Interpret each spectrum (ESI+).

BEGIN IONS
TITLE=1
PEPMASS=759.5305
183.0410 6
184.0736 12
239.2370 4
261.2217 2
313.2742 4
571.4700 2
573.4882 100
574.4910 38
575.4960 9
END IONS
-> Tentative composition C43H77NaO7P+. This ion alone may not settle the call. Estimated probability 0.54. tR 10.2 min.
Assigned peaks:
  m/z 184.0736 C9H12O4+•
  m/z 313.2742 C19H37O3+
  m/z 573.4882 C37H65O4+ loss of C6H12NaO3P

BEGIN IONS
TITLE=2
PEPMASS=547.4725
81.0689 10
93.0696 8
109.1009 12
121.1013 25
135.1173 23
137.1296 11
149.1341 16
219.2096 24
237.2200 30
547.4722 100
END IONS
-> Small ions: 135.1173 C10H15+, 121.1013 C9H13+, 109.1009 C8H13+, 93.0696 C7H9+. No confident formula. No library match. tR 9.8 min.

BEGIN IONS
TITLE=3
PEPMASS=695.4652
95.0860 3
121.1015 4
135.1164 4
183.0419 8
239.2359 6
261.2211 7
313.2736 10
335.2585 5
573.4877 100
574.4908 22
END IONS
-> Ion C37H69NaO8P+, likely [M+Na]+ of C37H69O8P; structure open. Likely class: Glycerophospholipids. This scan alone may not settle the call. Estimated probability 0.81. tR 10.3 min.
Assigned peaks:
  m/z 121.1015 C9H13+
  m/z 135.1164 C10H15+
  m/z 261.2211 C18H29O+
  m/z 313.2736 C19H37O3+
  m/z 335.2585 C21H35O3+
  m/z 573.4877 C35H66NaO4+ loss of C2H3O4P

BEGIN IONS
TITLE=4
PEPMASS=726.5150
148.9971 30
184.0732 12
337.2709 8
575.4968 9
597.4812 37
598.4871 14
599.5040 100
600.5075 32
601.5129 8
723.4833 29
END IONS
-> [M+H]+ of C41H73O8P; a weak lead is CCC=CCC=CCC=CCCCCCC(=O)OC(COC(=O)CCCCCCCCCC=CCCCCCCCC)COP(=O)(O)OCC or something close to it. What was isolated is the M+1 isotope of that ion. Estimated probability 0.52. tR 10.5 min.

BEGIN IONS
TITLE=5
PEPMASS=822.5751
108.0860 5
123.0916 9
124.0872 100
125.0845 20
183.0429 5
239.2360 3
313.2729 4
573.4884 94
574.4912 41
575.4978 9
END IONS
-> Small ions: 124.0872 C6H10N3+, 123.0916 C7H11N2+. No confident formula. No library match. tR 10.8 min.

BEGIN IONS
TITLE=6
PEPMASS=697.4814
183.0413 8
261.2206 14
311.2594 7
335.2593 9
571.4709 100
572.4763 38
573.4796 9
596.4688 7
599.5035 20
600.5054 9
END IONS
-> [M+H]+ of C39H69O8P; a weak lead is CCC=CCC=CCC=CCCCCCCCC(=O)OC(COC(=O)CCCCCCCC=CCCCCCC)COP(=O)(O)OCC or something close to it. Likely class: Glycerophospholipids. Estimated probability 0.53. tR 9.5 min.
Assigned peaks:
  m/z 183.0413 C5H12O5P+
  m/z 261.2206 C18H29O+
  m/z 311.2594 C19H35O3+
  m/z 335.2593 C21H35O3+
  m/z 571.4709 C37H63O4+ loss of C2H7O4P
  m/z 599.5035 C39H67O4+ loss of H3PO4
Chance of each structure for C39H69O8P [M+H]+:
  CCC=CCC=CCC=CCCCCCCCC(=O)OC(COC(=O)CCCCCCCC=CCCCCCC)COP(=O)(O)OCC, p=21%
  CCC=CCC=CCC=CCCCCCCCC(=O)OCC(COP(=O)(O)OCC)OC(=O)CCCCCCCC=CCCCCCC (in silico), p=5%
  other, p=74%

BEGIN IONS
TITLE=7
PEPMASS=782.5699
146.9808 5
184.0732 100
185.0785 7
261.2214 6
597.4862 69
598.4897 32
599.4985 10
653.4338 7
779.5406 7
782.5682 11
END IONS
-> Ion C44H81NO8P+, likely [M+H]+ of C44H80NO8P; structure open. Estimated probability 0.74. tR 9.4 min.
Assigned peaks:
  m/z 184.0732 C5H15NO4P+
  m/z 261.2214 C18H29O+
  m/z 782.5682 C44H81NO8P+ precursor

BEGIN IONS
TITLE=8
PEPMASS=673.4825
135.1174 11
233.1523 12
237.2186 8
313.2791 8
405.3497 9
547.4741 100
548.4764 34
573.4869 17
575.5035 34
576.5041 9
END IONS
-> Small ions: 135.1174 C10H15+. No confident formula. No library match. tR 11.1 min.

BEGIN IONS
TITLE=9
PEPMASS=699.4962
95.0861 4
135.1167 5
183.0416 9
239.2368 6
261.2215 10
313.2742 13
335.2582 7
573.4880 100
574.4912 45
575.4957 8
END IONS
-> [M+H]+ of C39H71O8P; a weak lead is CCC=CCC=CCC=CCCCCCCCC(=O)OC(COC(=O)CCCCCCCCCCCCCCC)COP(=O)(O)OCC or something close to it. Likely class: Glycerophospholipids. Estimated probability 0.68. tR 10.7 min.
Assigned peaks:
  m/z 95.0861 C7H11+
  m/z 135.1167 C10H15+
  m/z 183.0416 C5H12O5P+
  m/z 239.2368 C16H31O+
  m/z 261.2215 C18H29O+
  m/z 313.2742 C19H37O3+
  m/z 335.2582 C21H35O3+
  m/z 573.4880 C37H65O4+ loss of C2H7O4P
Chance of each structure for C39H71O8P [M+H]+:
  CCC=CCC=CCC=CCCCCCCCC(=O)OC(COC(=O)CCCCCCCCCCCCCCC)COP(=O)(O)OCC, p=68%
  CCC=CCC=CCC=CCCCCCCCC(=O)OCC(COP(=O)(O)OCC)OC(=O)CCCCCCCCCCCCCCC (in silico), p=4%
  other, p=28%

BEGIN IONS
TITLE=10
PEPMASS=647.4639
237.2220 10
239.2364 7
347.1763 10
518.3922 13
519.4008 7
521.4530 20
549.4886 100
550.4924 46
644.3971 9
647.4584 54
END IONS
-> Neutral losses: H3PO4 to 549.4886. No confident formula. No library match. tR 9.9 min.

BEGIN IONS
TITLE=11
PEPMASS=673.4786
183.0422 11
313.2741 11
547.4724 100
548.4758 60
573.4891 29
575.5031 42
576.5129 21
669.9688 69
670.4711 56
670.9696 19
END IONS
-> Tentative composition C37H70O8P+. This scan alone may not settle the call. tR 10.6 min.

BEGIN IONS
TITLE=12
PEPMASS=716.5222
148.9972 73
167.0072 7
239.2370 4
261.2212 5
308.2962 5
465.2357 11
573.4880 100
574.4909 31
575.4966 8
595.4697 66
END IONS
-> [M+NH4]+ of C39H71O8P; a weak lead is CCC=CCC=CCC=CCCCCCCCC(=O)OC(COC(=O)CCCCCCCCCCCCCCC)COP(=O)(O)OCC or something close to it. Estimated probability 0.66. tR 10.4 min.
Assigned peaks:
  m/z 239.2370 C16H31O+
  m/z 261.2212 C18H29O+
  m/z 308.2962 C20H38NO+
  m/z 573.4880 C37H65O4+ loss of C2H10NO4P
  m/z 595.4697 C32H68O7P+ loss of C7H7NO
Chance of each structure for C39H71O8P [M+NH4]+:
  CCC=CCC=CCC=CCCCCCCCC(=O)OC(COC(=O)CCCCCCCCCCCCCCC)COP(=O)(O)OCC, p=66%
  other, p=34%

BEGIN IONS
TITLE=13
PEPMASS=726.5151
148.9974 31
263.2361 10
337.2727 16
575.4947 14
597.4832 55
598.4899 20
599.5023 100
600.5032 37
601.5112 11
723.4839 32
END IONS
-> [M+H]+ of C41H73O8P; a weak lead is CCC=CCC=CCC=CCCCCCC(=O)OC(COC(=O)CCCCCCCCCC=CCCCCCCCC)COP(=O)(O)OCC or something close to it. What was isolated is the M+1 isotope of that ion. Estimated probability 0.52. tR 10.2 min.

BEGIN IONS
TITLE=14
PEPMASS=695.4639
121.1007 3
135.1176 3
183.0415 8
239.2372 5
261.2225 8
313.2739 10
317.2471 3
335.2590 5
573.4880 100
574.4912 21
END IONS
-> Ion C37H69NaO8P+, likely [M+Na]+ of C37H69O8P; structure open. This scan alone may not settle the call. Estimated probability 0.74. tR 10.4 min.
Assigned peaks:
  m/z 239.2372 C16H31O+
  m/z 261.2225 C18H29O+
  m/z 313.2739 C19H37O3+
  m/z 335.2590 C21H35O3+
  m/z 573.4880 C35H66NaO4+ loss of C2H3O4P

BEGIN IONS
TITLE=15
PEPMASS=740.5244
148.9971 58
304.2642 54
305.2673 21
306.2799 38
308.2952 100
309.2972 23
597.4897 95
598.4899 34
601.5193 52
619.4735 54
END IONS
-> Tentative composition C41H75NO8P+. This scan alone may not settle the call. Estimated probability 0.82. tR 9.5 min.
Assigned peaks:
  m/z 304.2642 C20H34NO+
  m/z 306.2799 C20H36NO+
  m/z 308.2952 C20H38NO+
  m/z 597.4897 C39H65O4+ loss of C2H10NO4P
  m/z 601.5193 C39H69O4+ loss of C2H6NO4P
  m/z 619.4735 C37H66NO4P+•

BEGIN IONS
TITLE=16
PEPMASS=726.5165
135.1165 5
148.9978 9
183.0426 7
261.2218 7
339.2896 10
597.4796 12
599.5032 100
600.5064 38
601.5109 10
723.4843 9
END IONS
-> Tentative composition C41H74O8P+. What was isolated is the M+1 isotope of that ion. Estimated probability 0.73. tR 10.7 min.

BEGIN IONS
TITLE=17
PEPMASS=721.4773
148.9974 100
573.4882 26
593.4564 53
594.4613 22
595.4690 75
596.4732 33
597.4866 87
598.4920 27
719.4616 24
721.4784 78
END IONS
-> Ion C39H71NaO8P+, likely [M+Na]+ of C39H71O8P; structure open. Estimated probability 0.74. tR 9.9 min.
Assigned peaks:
  m/z 148.9974 C2H7NaO4P+
  m/z 573.4882 C37H65O4+ loss of C2H6NaO4P
  m/z 597.4866 C37H66NaO4+ loss of C2H5O4P
  m/z 721.4784 C39H71NaO8P+ precursor
Chance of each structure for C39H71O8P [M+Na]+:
  CCC=CCC=CCC=CCCCCCCCC(=O)OC(COC(=O)CCCCCCCCCCCCCCC)COP(=O)(O)OCC, p=30%
  CCC=CCC=CCC=CCCCCCCCCCC(=O)OC(COC(=O)CCCCCCCCCCCCC)COP(=O)(O)OCC, p=7%
  CCCC=CCC=CCCCCCCCC(=O)OC(COC(=O)CCCCCCCC=CCCCCCCCC)COP(=O)(O)OCC, p=4%
  other, p=59%

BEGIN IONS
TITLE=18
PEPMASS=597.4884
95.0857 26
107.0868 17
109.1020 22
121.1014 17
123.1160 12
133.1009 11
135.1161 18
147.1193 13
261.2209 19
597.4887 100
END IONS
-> Tentative composition C39H65O4+. Estimated probability 0.68. tR 9.4 min.
Assigned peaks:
  m/z 95.0857 C7H11+
  m/z 109.1020 C8H13+
  m/z 121.1014 C9H13+
  m/z 123.1160 C9H15+
  m/z 133.1009 C10H13+
  m/z 135.1161 C10H15+
  m/z 261.2209 C18H29O+
  m/z 597.4887 C39H65O4+ precursor

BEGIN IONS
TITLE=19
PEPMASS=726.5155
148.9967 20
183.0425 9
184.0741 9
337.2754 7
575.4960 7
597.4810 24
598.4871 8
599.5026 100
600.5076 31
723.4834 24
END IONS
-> [M+H]+ of C41H73O8P; a weak lead is CCC=CCC=CCC=CCCCCCC(=O)OC(COC(=O)CCCCCCCCCC=CCCCCCCCC)COP(=O)(O)OCC or something close to it. What was isolated is the M+1 isotope of that ion. Estimated probability 0.51. tR 10.5 min.

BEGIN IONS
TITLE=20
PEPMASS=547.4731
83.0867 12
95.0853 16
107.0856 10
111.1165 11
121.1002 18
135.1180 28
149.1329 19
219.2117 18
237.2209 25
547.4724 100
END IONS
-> Tentative composition C35H63O4+. Estimated probability 0.84. tR 9.8 min.
Assigned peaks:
  m/z 95.0853 C7H11+
  m/z 107.0856 C8H11+
  m/z 111.1165 C8H15+
  m/z 149.1329 C11H17+
  m/z 219.2117 C16H27+
  m/z 237.2209 C16H29O+
  m/z 547.4724 C35H63O4+ precursor

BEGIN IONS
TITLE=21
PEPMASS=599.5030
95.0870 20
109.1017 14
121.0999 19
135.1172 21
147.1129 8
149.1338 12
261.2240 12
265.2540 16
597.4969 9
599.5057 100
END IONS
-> Tentative composition C39H67O4+. tR 10.7 min.

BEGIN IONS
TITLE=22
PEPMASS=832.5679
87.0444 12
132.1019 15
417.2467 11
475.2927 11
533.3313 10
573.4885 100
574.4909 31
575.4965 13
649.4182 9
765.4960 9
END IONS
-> Small ions: 132.1019 C6H14NO2+, 87.0444 C4H7O2+. No confident formula. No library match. tR 10.8 min.

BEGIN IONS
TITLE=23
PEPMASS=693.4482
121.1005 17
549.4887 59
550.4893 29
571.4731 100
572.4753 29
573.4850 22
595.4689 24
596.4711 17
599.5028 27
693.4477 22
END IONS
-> Tentative composition C37H67NaO8P+. This ion alone may not settle the call. tR 9.6 min.

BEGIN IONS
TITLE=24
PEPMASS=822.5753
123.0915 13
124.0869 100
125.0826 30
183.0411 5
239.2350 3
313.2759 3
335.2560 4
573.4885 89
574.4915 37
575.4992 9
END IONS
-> Small ions: 125.0826 C5H9N4+, 124.0869 C6H10N3+, 123.0915 C7H11N2+. No confident formula. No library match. tR 10.3 min.

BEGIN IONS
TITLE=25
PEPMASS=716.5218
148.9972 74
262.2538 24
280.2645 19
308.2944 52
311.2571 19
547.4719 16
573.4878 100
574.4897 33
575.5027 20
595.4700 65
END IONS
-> Ion C39H75NO8P+, likely [M+H]+ of C39H74NO8P; structure open. This scan alone may not settle the call. Estimated probability 0.91. tR 10.1 min.
Assigned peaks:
  m/z 262.2538 C18H32N+
  m/z 280.2645 C18H34NO+
  m/z 308.2944 C20H38NO+
  m/z 311.2571 C19H35O3+
  m/z 547.4719 C35H63O4+ loss of C4H12NO4P
  m/z 573.4878 C37H65O4+ loss of C2H10NO4P
  m/z 575.5027 C37H67O4+ loss of C2H8NO4P
  m/z 595.4700 C32H68O7P+ loss of C7H7NO

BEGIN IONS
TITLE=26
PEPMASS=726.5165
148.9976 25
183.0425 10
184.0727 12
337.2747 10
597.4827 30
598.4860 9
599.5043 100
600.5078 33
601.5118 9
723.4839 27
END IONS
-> Ion C41H74O8P+, likely [M+H]+ of C41H73O8P; structure open. What was isolated is the M+1 isotope of that ion. Estimated probability 0.70. tR 10.5 min.

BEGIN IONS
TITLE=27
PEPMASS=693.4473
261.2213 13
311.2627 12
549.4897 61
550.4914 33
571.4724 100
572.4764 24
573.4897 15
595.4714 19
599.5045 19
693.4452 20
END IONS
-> Tentative composition C37H67NaO8P+. This ion alone may not settle the call. Estimated probability 0.73. tR 9.5 min.
Assigned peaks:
  m/z 261.2213 C18H29O+
  m/z 549.4897 C35H65O4+ loss of C2H2NaO4P
  m/z 571.4724 C35H64NaO4+ loss of C2H3O4P
  m/z 595.4714 C37H64NaO4+ loss of H3PO4
  m/z 693.4452 C37H67NaO8P+ precursor

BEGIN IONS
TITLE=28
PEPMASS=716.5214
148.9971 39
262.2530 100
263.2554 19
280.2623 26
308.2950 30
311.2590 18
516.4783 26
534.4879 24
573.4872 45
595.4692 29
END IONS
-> A weak lead: PE 34:2, C39H74NO8P, [M+H]+. This scan alone may not settle the call. Estimated probability 0.63. tR 10.0 min.
Assigned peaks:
  m/z 262.2530 C18H32N+
  m/z 308.2950 C20H38NO+
  m/z 311.2590 C19H35O3+
  m/z 516.4783 C34H62NO2+
  m/z 534.4879 C34H64NO3+ loss of C5H11O5P
  m/z 573.4872 C37H65O4+ loss of C2H10NO4P
  m/z 595.4692 C32H68O7P+ loss of C7H7NO

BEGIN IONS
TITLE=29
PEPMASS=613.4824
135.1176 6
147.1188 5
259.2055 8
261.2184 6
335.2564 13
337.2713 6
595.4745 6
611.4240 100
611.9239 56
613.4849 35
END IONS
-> Ion formula C39H65O5+; adduct and structure open. This scan alone may not settle the call. Some main peaks are unassigned, so the spectrum may be mixed. tR 10.2 min.

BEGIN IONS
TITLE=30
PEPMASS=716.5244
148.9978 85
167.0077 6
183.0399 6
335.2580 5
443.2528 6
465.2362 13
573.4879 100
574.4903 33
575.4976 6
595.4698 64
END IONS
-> [M+NH4]+ of C39H71O8P; a weak lead is CCC=CCC=CCC=CCCCCCCCC(=O)OC(COC(=O)CCCCCCCCCCCCCCC)COP(=O)(O)OCC or something close to it. Estimated probability 0.66. tR 10.9 min.
Assigned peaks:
  m/z 335.2580 C21H35O3+
  m/z 573.4879 C37H65O4+ loss of C2H10NO4P
  m/z 595.4698 C32H68O7P+ loss of C7H7NO
Chance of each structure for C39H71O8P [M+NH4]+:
  CCC=CCC=CCC=CCCCCCCCC(=O)OC(COC(=O)CCCCCCCCCCCCCCC)COP(=O)(O)OCC, p=66%
  other, p=34%

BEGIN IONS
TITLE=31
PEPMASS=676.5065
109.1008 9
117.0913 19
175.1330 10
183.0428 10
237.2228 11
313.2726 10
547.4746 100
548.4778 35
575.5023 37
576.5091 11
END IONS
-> Small ions: 117.0913 C6H13O2+, 109.1008 C8H13+. No confident formula. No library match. tR 10.8 min.

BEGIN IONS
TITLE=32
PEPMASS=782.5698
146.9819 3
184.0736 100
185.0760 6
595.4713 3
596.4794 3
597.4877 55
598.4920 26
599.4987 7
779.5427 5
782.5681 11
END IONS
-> Ion C44H81NO8P+, likely [M+H]+ of C44H80NO8P; structure open. Likely class: Glycerophospholipids. Estimated probability 0.74. tR 9.4 min.
Assigned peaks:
  m/z 184.0736 C5H15NO4P+
  m/z 782.5681 C44H81NO8P+ precursor

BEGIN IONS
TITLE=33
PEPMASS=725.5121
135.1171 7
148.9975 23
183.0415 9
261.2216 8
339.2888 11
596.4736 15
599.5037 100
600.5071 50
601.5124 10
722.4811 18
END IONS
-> Ion C41H74O8P+, likely [M+H]+ of C41H73O8P; structure open. Estimated probability 0.94. tR 11.0 min.
Assigned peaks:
  m/z 135.1171 C10H15+
  m/z 183.0415 C5H12O5P+
  m/z 261.2216 C18H29O+
  m/z 339.2888 C21H39O3+
  m/z 599.5037 C39H67O4+ loss of C2H7O4P
Chance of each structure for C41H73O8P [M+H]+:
  CCCCCC=CCC=CCCCCCCCC(=O)OCC(COP(=O)(O)OCC)OC(=O)CCCCCCCC=CCC=CCCCCC, p=30%
  CCC=CCC=CCC=CCCCCCCCCCC(=O)OC(COC(=O)CCCCCCCC=CCCCCCC)COP(=O)(O)OCC, p=9%
  other, p=61%

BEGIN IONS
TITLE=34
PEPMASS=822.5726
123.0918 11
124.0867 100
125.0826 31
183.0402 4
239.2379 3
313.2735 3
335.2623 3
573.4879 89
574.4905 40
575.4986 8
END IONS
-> Small ions: 125.0826 C5H9N4+, 124.0867 C6H10N3+, 123.0918 C7H11N2+. No confident formula. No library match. tR 10.2 min.

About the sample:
Source given for the study: food metagenome
Acquired on: maXis
Extract: ethanol
Material: food and beverage
Method: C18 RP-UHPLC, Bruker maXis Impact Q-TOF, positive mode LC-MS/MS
Dataset: Global Foodomics dataset 3500
